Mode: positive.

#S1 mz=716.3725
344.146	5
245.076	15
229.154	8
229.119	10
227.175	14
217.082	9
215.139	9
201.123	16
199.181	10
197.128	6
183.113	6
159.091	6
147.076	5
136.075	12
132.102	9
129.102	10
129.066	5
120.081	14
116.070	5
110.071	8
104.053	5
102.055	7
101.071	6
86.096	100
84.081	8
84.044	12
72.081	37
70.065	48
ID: Low-mass fragments fit 159.091 C10H11N2+, 147.076 C5H11N2O3+, 129.066 C5H9N2O2+, 116.070 C5H10NO2+, 102.055 C4H8NO2+, 101.071 C4H9N2O+, 86.096 C5H12N+, 84.081 C5H10N+, 84.044 C4H6NO+, 72.081 C4H10N+, 70.065 C4H8N+. Formula: undetermined. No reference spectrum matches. Elutes at 2.6 min.

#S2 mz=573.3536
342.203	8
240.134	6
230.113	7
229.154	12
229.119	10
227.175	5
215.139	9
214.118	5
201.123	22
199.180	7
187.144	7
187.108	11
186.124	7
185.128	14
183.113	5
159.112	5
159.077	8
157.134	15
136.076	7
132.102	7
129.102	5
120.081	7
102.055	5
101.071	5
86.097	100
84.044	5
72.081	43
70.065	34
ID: Ion formula probably C29H53N2O7S+. This spectrum alone may not be enough to confirm it. Elutes at 2.6 min.
Assigned peaks: m/z 70.065 C4H8N+; m/z 72.081 C4H10N+; m/z 84.044 C4H6NO+; m/z 86.097 C5H12N+; m/z 101.071 C4H9N2O+; m/z 102.055 C4H8NO2+; m/z 132.102 C6H14NO2+; m/z 136.076 C8H10NO+; m/z 157.134 C8H17N2O+; m/z 159.077 C6H11N2O3+; m/z 159.112 C7H15N2O2+; m/z 183.113 C9H15N2O2+; m/z 185.128 C9H17N2O2+; m/z 187.108 C8H15N2O3+; m/z 187.144 C9H19N2O2+; m/z 199.180 C11H23N2O+; m/z 201.123 C9H17N2O3+; m/z 215.139 C10H19N2O3+; m/z 227.175 C12H23N2O2+; m/z 229.119 C10H17N2O4+; m/z 229.154 C11H21N2O3+

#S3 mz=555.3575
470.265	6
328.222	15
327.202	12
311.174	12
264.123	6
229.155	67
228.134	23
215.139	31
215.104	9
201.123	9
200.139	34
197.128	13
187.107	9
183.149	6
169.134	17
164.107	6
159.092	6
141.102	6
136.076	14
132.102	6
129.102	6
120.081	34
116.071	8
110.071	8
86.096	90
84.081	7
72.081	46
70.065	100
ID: Low-mass fragments fit 159.092 C10H11N2+, 116.071 C5H10NO2+, 86.096 C5H12N+, 84.081 C5H10N+, 72.081 C4H10N+, 70.065 C4H8N+. Formula: undetermined. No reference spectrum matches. Elutes at 2.7 min.

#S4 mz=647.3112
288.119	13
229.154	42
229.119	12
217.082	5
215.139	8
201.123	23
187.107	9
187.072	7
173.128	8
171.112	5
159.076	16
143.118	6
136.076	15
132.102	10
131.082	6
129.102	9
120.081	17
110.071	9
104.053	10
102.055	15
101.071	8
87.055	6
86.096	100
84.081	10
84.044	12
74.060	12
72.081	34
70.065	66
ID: Low-mass fragments fit 159.076 C6H11N2O3+, 131.082 C5H11N2O2+, 102.055 C4H8NO2+, 101.071 C4H9N2O+, 87.055 C3H7N2O+, 86.096 C5H12N+, 84.081 C5H10N+, 84.044 C4H6NO+, 74.060 C3H8NO+, 72.081 C4H10N+, 70.065 C4H8N+. Formula: undetermined. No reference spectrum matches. Elutes at 2.4 min.

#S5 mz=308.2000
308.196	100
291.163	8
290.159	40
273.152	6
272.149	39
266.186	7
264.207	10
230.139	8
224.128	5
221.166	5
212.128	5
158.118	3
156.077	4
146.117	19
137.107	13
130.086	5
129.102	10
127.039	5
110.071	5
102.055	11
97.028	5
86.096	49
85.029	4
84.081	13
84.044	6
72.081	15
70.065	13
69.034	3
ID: Low-mass fragments fit 102.055 C4H8NO2+, 86.096 C5H12N+, 85.029 C4H5O2+, 84.081 C5H10N+, 84.044 C4H6NO+, 72.081 C4H10N+, 70.065 C4H8N+, 69.034 C4H5O+. Formula: undetermined. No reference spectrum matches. Elutes at 0.9 min.

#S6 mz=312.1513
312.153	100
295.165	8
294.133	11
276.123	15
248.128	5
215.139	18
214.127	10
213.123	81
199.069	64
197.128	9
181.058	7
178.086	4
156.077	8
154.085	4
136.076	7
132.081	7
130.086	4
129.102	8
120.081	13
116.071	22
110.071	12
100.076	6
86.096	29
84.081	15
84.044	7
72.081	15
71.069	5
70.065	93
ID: C12H23N3NaO5+; most likely C12H23N3O5 as [M+Na]+. No structure assigned. Elutes at 0.7 min.
Assigned peaks: m/z 70.065 C4H8N+; m/z 72.081 C4H10N+; m/z 84.044 C4H6NO+; m/z 84.081 C5H10N+; m/z 86.096 C5H12N+; m/z 100.076 C5H10NO+; m/z 110.071 C5H8N3+; m/z 116.071 C5H10NO2+; m/z 130.086 C6H12NO2+; m/z 132.081 C9H10N+; m/z 136.076 C8H10NO+; m/z 156.077 C6H10N3O2+; m/z 178.086 C10H12NO2+; m/z 181.058 C6H10N2NaO3+; m/z 197.128 C10H17N2O2+; m/z 199.069 C6H12N2NaO4+; m/z 213.123 C10H17N2O3+ loss of C2H6NNaO2; m/z 215.139 C10H19N2O3+ loss of C2H4NNaO2; m/z 312.153 C12H23N3NaO5+ (precursor)

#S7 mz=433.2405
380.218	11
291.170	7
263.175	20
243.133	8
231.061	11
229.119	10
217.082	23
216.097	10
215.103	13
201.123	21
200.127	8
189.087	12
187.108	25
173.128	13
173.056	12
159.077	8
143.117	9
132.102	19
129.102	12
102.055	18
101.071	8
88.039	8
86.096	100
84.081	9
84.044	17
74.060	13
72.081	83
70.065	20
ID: Low-mass fragments fit 102.055 C4H8NO2+, 101.071 C4H9N2O+, 88.039 C3H6NO2+, 86.096 C5H12N+, 84.081 C5H10N+, 84.044 C4H6NO+, 74.060 C3H8NO+, 72.081 C4H10N+, 70.065 C4H8N+. Formula candidates: C17H33N6O7+ 0.09. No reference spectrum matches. Elutes at 1.3 min.

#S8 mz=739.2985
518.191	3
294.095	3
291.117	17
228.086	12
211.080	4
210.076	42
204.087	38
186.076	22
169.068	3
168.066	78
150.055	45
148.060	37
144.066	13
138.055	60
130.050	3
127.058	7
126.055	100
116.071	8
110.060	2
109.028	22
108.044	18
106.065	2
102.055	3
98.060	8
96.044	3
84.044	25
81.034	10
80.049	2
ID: Ion formula probably C27H51N2O21+. Elutes at 1.1 min.
Assigned peaks: m/z 81.034 C5H5O+; m/z 84.044 C4H6NO+; m/z 98.060 C5H8NO+; m/z 108.044 C6H6NO+; m/z 109.028 C6H5O2+; m/z 116.071 C5H10NO2+; m/z 126.055 C6H8NO2+; m/z 138.055 C7H8NO2+; m/z 144.066 C6H10NO3+; m/z 148.060 C5H10NO4+; m/z 150.055 C8H8NO2+; m/z 168.066 C8H10NO3+; m/z 186.076 C8H12NO4+; m/z 204.087 C8H14NO5+; m/z 210.076 C10H12NO4+; m/z 228.086 C10H14NO5+
Structure candidates for C27H47NO21 [M+NH4]+, most likely first: COC1OC(CO)C(OC2OC(CO)C(OC3OC(CO)C(O)C(OC4OC(CO)C(O)C(O)C4NC(C)=O)C3O)C(O)C2O)C(O)C1O, p=0.19; COCC1OC(OCC2OC(O)C(O)C(OC3OC(CO)C(O)C(O)C3OC3OC(CO)C(O)C(O)C3NC(C)=O)C2O)C(O)C(O)C1O, p=0.05; COC1C(COC2OC(CO)C(O)C(O)C2O)OC(O)C(O)C1OC1OC(CO)C(O)C(O)C1OC1OC(CO)C(O)C(O)C1NC(C)=O, p=0.05; COC1OC(COC2OC(CO)C(O)C(O)C2O)C(O)C(OC2OC(CO)C(O)C(O)C2OC2OC(CO)C(O)C(O)C2NC(C)=O)C1O, p=0.04; COC1C(CO)OC(OCC2OC(O)C(O)C(OC3OC(CO)C(O)C(O)C3OC3OC(CO)C(O)C(O)C3NC(C)=O)C2O)C(O)C1O, p=0.03; none of these, p=0.64

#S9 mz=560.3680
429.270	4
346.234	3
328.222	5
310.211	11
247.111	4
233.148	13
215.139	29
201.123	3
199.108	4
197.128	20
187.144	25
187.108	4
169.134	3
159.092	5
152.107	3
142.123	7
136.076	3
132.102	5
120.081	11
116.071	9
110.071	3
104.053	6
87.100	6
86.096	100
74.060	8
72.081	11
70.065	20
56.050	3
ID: Low-mass fragments fit 116.071 C5H10NO2+, 86.096 C5H12N+, 74.060 C3H8NO+, 72.081 C4H10N+, 70.065 C4H8N+. Formula candidates: C31H50N3O6+ 0.13. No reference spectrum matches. Elutes at 2.9 min.

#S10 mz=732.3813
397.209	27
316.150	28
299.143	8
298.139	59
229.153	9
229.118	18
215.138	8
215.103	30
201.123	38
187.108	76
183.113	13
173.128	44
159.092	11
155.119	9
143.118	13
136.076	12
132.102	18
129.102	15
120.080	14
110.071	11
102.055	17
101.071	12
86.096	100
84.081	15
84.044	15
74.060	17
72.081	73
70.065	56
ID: Low-mass fragments fit 159.092 C10H11N2+, 155.119 C8H15N2O+, 102.055 C4H8NO2+, 101.071 C4H9N2O+, 86.096 C5H12N+, 84.081 C5H10N+, 84.044 C4H6NO+, 74.060 C3H8NO+, 72.081 C4H10N+, 70.065 C4H8N+. Formula: undetermined. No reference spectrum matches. Elutes at 2.4 min.

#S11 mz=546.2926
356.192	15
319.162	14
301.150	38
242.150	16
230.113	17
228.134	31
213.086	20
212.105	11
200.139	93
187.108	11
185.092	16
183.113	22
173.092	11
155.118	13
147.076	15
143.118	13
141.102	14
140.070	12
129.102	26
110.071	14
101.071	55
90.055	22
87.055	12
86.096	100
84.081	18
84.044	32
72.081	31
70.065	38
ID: Low-mass fragments fit 147.076 C5H11N2O3+, 101.071 C4H9N2O+, 90.055 C3H8NO2+, 87.055 C3H7N2O+, 86.096 C5H12N+, 84.081 C5H10N+, 84.044 C4H6NO+, 72.081 C4H10N+, 70.065 C4H8N+. Formula: undetermined. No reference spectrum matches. Elutes at 0.6 min.

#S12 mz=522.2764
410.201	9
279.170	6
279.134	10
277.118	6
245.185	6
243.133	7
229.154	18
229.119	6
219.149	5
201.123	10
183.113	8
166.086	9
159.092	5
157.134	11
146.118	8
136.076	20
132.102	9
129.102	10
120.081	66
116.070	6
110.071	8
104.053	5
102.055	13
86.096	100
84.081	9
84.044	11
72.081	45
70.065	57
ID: Ion formula probably C24H37N6O7+. What was isolated is the M+1 isotope of that ion. Elutes at 2.2 min.

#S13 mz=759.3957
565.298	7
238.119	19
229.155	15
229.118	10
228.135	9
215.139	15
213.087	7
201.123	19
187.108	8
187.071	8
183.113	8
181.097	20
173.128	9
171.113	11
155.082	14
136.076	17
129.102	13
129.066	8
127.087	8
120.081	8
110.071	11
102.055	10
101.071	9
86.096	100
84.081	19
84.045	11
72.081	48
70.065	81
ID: Low-mass fragments fit 129.066 C5H9N2O2+, 127.087 C6H11N2O+, 102.055 C4H8NO2+, 101.071 C4H9N2O+, 86.096 C5H12N+, 84.081 C5H10N+, 84.045 C4H6NO+, 72.081 C4H10N+, 70.065 C4H8N+. Formula: undetermined. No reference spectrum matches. Elutes at 2.1 min.

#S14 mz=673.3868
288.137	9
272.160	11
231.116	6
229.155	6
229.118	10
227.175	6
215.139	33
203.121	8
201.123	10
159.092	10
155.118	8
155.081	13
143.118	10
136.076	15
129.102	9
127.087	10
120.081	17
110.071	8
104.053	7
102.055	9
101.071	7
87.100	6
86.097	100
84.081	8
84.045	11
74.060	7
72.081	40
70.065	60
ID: Low-mass fragments fit 159.092 C10H11N2+, 102.055 C4H8NO2+, 101.071 C4H9N2O+, 86.097 C5H12N+, 84.081 C5H10N+, 84.045 C4H6NO+, 74.060 C3H8NO+, 72.081 C4H10N+, 70.065 C4H8N+. Formula: undetermined. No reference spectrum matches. Elutes at 2.7 min.

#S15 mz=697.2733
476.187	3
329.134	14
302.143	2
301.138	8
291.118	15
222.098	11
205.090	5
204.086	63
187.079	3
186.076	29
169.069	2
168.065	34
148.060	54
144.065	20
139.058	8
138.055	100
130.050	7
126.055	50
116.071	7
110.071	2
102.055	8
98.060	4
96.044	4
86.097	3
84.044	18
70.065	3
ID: C27H45N4O17+; most likely C27H44N4O17 as [M+H]+. No structure assigned. This scan alone may not settle the call. Elutes at 0.6 min.
Assigned peaks: m/z 84.044 C4H6NO+; m/z 96.044 C5H6NO+; m/z 98.060 C5H8NO+; m/z 102.055 C4H8NO2+; m/z 116.071 C5H10NO2+; m/z 126.055 C6H8NO2+; m/z 130.050 C5H8NO3+; m/z 138.055 C7H8NO2+; m/z 144.065 C6H10NO3+; m/z 148.060 C5H10NO4+; m/z 168.065 C8H10NO3+; m/z 186.076 C8H12NO4+; m/z 204.086 C8H14NO5+; m/z 222.098 C8H16NO6+; m/z 301.138 C13H21N2O6+
Structure candidates for C27H44N4O17 [M+H]+, most likely first: (NAG)(NAM)-Ae, CC(=O)NC1C(OC2C(CO)OC(O)C(NC(C)=O)C2OC(C)C(=O)NC(C)C(=O)NC(CCC(=O)O)C(=O)O)OC(CO)C(O)C1O, p=0.40; none of these, p=0.60

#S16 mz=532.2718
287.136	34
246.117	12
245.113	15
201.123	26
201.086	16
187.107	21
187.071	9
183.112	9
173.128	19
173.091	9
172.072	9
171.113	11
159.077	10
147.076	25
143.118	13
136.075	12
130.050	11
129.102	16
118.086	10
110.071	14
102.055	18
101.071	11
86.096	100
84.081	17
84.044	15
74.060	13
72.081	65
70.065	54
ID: Low-mass fragments fit 173.091 C7H13N2O3+, 147.076 C5H11N2O3+, 130.050 C5H8NO3+, 118.086 C5H12NO2+, 102.055 C4H8NO2+, 101.071 C4H9N2O+, 86.096 C5H12N+, 84.081 C5H10N+, 84.044 C4H6NO+, 74.060 C3H8NO+, 72.081 C4H10N+, 70.065 C4H8N+. Formula: undetermined. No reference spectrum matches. Elutes at 1.5 min.

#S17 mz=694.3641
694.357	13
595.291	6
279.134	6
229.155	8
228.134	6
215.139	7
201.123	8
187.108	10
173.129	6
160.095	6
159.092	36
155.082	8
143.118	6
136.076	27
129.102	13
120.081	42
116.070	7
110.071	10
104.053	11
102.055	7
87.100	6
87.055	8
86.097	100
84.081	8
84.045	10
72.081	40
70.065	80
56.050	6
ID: Low-mass fragments fit 159.092 C10H11N2+, 143.118 C7H15N2O+, 116.070 C5H10NO2+, 102.055 C4H8NO2+, 87.055 C3H7N2O+, 86.097 C5H12N+, 84.081 C5H10N+, 84.045 C4H6NO+, 72.081 C4H10N+, 70.065 C4H8N+, 56.050 C3H6N+. Formula: undetermined. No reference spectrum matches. Elutes at 2.7 min.

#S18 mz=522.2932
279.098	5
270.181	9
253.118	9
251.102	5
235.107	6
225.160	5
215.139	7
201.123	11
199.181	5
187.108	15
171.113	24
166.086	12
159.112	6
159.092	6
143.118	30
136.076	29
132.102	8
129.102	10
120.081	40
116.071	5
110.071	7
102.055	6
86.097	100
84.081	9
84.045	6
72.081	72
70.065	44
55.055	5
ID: Ion formula probably C25H40N5O7+. Elutes at 2.7 min.
Assigned peaks: m/z 55.055 C4H7+; m/z 70.065 C4H8N+; m/z 72.081 C4H10N+; m/z 84.045 C4H6NO+; m/z 84.081 C5H10N+; m/z 86.097 C5H12N+; m/z 102.055 C4H8NO2+; m/z 110.071 C5H8N3+; m/z 116.071 C5H10NO2+; m/z 132.102 C6H14NO2+; m/z 136.076 C8H10NO+; m/z 143.118 C7H15N2O+; m/z 159.092 C10H11N2+; m/z 159.112 C7H15N2O2+; m/z 166.086 C9H12NO2+; m/z 171.113 C8H15N2O2+; m/z 187.108 C8H15N2O3+; m/z 199.181 C11H23N2O+; m/z 201.123 C9H17N2O3+; m/z 215.139 C10H19N2O3+; m/z 225.160 C12H21N2O2+; m/z 235.107 C12H15N2O3+; m/z 251.102 C12H15N2O4+; m/z 253.118 C12H17N2O4+; m/z 270.181 C13H24N3O3+; m/z 279.098 C13H15N2O5+

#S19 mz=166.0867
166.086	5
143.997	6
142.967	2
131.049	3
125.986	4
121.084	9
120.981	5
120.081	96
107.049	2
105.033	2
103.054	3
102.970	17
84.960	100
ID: The ion is C9H12NO2+. Possibly formed in the source. Much of the strong signal is not assigned to this ion. Elutes at 0.9 min.

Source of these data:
Organism or sample type: Mus musculus
Acquired on: Q Exactive
Preparation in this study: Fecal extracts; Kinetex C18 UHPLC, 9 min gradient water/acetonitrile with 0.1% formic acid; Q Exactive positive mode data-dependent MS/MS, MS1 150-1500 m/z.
Method: C18 UHPLC, Q Exactive, positive mode
Material: feces
Strain: C57BL/6N
Title: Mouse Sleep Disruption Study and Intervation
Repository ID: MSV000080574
